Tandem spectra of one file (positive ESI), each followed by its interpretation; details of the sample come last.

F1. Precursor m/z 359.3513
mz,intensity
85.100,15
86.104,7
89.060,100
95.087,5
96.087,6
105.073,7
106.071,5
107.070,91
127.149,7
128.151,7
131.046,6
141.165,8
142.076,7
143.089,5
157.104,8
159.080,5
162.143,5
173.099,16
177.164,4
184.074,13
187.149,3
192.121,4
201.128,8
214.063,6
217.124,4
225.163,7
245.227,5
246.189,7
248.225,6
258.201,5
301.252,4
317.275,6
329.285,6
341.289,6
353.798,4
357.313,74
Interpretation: Ion formula probably C22H47O3+. RT 445 s.
Fragment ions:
  85.100 C6H13+
  107.070 C4H11O3+
  141.165 C10H21+
Candidates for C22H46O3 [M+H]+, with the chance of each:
  2-(2-octadecoxyethoxy)ethanol, CCCCCCCCCCCCCCCCCCOCCOCCO (17%)
  1-methoxy-3-octadecoxypropan-2-ol, CCCCCCCCCCCCCCCCCCOCC(O)COC (12%)
  2-methoxy-3-octadecoxypropan-1-ol, CCCCCCCCCCCCCCCCCCOCC(CO)OC (10%)
  2-[2-(16-methylheptadecoxy)ethoxy]ethanol, CC(C)CCCCCCCCCCCCCCCOCCOCCO (9%)
  4-octadecoxybutane-1,3-diol, CCCCCCCCCCCCCCCCCCOCC(O)CCO (4%)
  something else (48%)

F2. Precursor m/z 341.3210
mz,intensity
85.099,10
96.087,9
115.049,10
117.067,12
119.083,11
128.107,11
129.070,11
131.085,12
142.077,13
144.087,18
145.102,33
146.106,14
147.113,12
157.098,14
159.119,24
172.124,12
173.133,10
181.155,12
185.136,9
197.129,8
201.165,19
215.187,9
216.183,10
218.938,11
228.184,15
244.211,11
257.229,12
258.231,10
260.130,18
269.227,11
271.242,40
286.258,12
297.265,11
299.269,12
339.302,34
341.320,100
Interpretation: By mass alone: 173.133 C13H17+, 131.085 C10H11+, 129.070 C10H9+, 128.107 C7H14NO+. No confident formula. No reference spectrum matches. RT 464 s.

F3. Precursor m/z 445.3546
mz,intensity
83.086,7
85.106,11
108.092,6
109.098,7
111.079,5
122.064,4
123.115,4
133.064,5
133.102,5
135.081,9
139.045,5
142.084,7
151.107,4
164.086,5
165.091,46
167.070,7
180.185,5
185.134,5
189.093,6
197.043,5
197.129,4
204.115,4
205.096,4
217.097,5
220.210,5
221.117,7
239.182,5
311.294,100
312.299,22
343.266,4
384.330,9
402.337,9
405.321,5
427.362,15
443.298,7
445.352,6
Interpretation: By mass alone: 135.081 C9H11O+, 83.086 C6H11+. No confident formula. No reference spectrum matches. RT 439 s.

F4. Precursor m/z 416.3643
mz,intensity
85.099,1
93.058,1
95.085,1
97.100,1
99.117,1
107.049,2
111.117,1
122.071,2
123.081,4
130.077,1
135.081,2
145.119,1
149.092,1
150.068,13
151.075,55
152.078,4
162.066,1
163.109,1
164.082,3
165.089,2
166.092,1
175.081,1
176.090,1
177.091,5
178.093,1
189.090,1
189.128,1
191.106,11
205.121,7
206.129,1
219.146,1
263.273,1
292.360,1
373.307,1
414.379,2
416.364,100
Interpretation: Formula candidates: C24H51NO2P+ (62% of fragment height). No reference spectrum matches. RT 517 s.

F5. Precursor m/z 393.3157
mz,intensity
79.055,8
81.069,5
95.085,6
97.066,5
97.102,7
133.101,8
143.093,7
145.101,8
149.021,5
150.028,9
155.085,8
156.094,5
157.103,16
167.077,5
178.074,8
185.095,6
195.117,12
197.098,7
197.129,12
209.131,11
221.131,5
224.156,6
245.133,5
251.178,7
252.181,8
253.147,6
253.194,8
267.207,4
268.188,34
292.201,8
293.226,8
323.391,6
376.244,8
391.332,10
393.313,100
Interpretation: By mass alone: 145.101 C11H13+, 143.093 C5H11N4O+, 133.101 C10H13+, 97.102 C7H13+, 95.085 C7H11+. No confident formula. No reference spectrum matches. RT 492 s.

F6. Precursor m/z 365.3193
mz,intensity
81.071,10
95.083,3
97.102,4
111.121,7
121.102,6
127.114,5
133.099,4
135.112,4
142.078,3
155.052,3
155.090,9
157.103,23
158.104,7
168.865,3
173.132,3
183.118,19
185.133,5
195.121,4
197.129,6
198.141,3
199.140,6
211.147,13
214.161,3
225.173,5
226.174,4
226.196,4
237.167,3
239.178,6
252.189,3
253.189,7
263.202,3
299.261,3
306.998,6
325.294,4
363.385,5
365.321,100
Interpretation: Ion formula probably C27H41+. RT 498 s.

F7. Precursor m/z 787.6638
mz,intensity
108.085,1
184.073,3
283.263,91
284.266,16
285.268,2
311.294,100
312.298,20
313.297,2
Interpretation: Tentatively CCCCCCCCCCCCCCCCCC(=O)OCCOCCOCCOCCOCCOCCOC(=O)CCCCCCCCCCCCCCC or a related isomer (C46H90O9, [M+H]+). RT 486 s.
Fragment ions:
  283.263 C18H35O2+
  311.294 C20H39O2+
Candidates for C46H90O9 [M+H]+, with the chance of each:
  CCCCCCCCCCCCCCCCCC(=O)OCCOCCOCCOCCOCCOCCOC(=O)CCCCCCCCCCCCCCC (65%)
  something else (35%)

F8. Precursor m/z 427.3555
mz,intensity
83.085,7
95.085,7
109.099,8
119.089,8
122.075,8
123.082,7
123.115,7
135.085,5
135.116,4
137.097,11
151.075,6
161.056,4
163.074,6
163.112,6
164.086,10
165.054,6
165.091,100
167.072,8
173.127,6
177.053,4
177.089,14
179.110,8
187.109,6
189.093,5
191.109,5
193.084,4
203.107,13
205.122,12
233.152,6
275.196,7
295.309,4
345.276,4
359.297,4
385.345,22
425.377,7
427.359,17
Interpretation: C29H47O2+; most likely C29H46O2 as [M+H]+. No structure assigned. Likely class: Prenol lipids. RT 515 s.
Fragment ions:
  83.085 C6H11+
  95.085 C7H11+
  137.097 C9H13O+
  151.075 C9H11O2+
  163.112 C11H15O+
  165.091 C10H13O2+
  203.107 C13H15O2+
  205.122 C13H17O2+
  385.345 C27H45O+
  427.359 C29H47O2+ precursor
Candidates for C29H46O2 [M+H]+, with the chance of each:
  CC(C)=CCCC(C)=CCCC(C)CCCC1(C)CCc2c(C)c(O)c(C)c(C)c2O1 (15%)
  C=CC(C(C)CCC=C(C)CCCC(C)C)C1(C)CCc2c(C)c(O)c(C)c(C)c2O1 (4%)
  Cc1c(C)c2c(c(C)c1O)CCC(C)(CCCC(C)CC=CC(C)C=CCC(C)C)O2 (4%)
  something else (77%)

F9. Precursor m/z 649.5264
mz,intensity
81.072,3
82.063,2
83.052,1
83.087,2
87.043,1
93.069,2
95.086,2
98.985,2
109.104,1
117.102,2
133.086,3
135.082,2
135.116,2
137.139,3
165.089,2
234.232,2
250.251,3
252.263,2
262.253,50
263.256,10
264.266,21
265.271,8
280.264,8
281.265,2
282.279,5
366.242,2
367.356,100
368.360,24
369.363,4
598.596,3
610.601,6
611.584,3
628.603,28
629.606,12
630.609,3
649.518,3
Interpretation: Ion formula probably C35H74N2O6P+. RT 459 s.
Fragment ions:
  262.253 C18H32N+
  280.264 C18H34NO+
  282.279 C18H36NO+
  367.356 C24H47O2+
Candidates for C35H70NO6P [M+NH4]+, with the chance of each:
  CCCCCCCCCCCCCC=CC(O)C(COP(=O)(O)OC)NC(=O)CCCCCCCCCCCCCCC (22%)
  CCCCCCCCCCCCCC=CC(OC)C(COP(=O)(O)O)NC(=O)CCCCCCCCCCCCCCC (4%)
  something else (74%)

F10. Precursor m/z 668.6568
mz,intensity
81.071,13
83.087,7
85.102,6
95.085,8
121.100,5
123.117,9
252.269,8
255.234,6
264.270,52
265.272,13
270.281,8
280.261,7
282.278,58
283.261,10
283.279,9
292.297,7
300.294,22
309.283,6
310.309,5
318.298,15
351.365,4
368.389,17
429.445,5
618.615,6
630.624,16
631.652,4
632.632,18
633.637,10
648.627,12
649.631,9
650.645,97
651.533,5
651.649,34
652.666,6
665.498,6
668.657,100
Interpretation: By mass alone: 123.117 C9H15+, 95.085 C7H11+. No confident formula. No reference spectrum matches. RT 500 s.

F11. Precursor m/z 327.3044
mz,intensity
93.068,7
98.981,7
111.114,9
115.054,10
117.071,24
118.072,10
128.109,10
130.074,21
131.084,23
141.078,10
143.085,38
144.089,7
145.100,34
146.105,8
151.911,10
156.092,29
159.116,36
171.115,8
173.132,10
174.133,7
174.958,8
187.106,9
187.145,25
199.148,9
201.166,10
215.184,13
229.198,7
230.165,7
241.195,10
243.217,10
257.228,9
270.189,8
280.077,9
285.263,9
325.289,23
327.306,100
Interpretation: Ion formula probably C24H39+. RT 443 s.

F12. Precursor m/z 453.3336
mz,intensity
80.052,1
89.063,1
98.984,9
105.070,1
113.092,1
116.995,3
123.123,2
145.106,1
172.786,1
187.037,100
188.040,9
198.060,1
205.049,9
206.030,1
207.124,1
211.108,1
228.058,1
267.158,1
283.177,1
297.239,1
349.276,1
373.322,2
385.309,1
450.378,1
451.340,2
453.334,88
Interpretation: Ion formula probably C28H46NaO3+. RT 488 s.
Fragment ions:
  187.037 C9H8NaO3+
  453.334 C28H46NaO3+ precursor
Candidates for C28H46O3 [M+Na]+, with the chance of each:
  Cc1c(O)cc2c(c1C=O)OC(C)(CCCC(C)CCCC(C)CCCC(C)C)CC2 (11%)
  Cc1cc(O)c(C=O)c2c1OC(C)(CCCC(C)CCCC(C)CCCC(C)C)CC2 (10%)
  CC(=O)c1c(O)ccc2c1OC(C)(CCCC(C)CCCC(C)CCCC(C)C)CC2 (6%)
  CC(=O)c1cc2c(cc1O)OC(C)(CCCC(C)CCCC(C)CCCC(C)C)CC2 (4%)
  something else (69%)

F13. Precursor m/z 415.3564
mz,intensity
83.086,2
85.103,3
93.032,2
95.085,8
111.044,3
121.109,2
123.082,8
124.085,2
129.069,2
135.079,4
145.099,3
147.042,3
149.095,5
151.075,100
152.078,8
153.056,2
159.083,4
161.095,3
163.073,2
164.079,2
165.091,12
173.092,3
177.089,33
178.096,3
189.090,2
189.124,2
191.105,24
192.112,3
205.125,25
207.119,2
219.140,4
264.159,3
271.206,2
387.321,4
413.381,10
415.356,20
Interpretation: Composition C28H47O2+; not identified further. A better scan would help confirm this. RT 484 s.
Fragment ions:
  95.085 C7H11+
  151.075 C9H11O2+
  165.091 C10H13O2+
  415.356 C28H47O2+ precursor
Candidates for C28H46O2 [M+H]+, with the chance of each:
  CC(C)=CCCC(C)CCCC(C)CCCC1(C)CCc2cc(O)c(C)c(C)c2O1 (12%)
  CC(C)=CCCC(C)CCCC(C)CCCC1(C)CCc2c(C)c(O)cc(C)c2O1 (6%)
  something else (82%)

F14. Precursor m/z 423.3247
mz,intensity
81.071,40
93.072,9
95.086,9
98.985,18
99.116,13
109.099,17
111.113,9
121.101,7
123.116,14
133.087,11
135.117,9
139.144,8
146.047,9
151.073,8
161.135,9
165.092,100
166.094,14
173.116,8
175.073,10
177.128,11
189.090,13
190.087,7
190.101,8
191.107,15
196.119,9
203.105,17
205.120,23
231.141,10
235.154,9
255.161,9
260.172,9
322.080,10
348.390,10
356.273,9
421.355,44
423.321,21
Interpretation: Ion formula probably C29H43O2+. RT 477 s.

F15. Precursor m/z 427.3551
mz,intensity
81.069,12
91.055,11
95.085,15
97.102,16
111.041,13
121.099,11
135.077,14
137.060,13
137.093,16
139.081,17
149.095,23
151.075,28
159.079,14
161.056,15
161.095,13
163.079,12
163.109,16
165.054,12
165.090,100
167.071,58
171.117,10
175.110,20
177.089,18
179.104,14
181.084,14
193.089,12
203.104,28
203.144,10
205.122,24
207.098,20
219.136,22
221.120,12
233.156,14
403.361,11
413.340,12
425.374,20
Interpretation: By mass alone: 171.117 C13H15+, 137.060 C8H9O2+, 97.102 C7H13+, 95.085 C7H11+, 81.069 C6H9+. No confident formula. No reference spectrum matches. RT 492 s.

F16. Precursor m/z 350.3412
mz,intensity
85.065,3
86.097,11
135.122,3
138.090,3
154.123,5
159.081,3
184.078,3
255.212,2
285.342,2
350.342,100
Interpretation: Ion formula probably C23H44NO+. RT 465 s.
Fragment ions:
  85.065 C5H9O+
  86.097 C5H12N+
  154.123 C9H16NO+
  350.342 C23H44NO+ precursor

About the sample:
Source: Homo sapiens
Instrument: maXis
Preparation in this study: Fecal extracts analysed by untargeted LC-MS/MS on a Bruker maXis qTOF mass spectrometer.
Method: maXis qTOF LC-MS/MS
Plant types per week: fewer than 5
Material: feces
Study: Feature-Based Molecular Networking Workshop - American Gut subset with metadata for plant consumption
Accession: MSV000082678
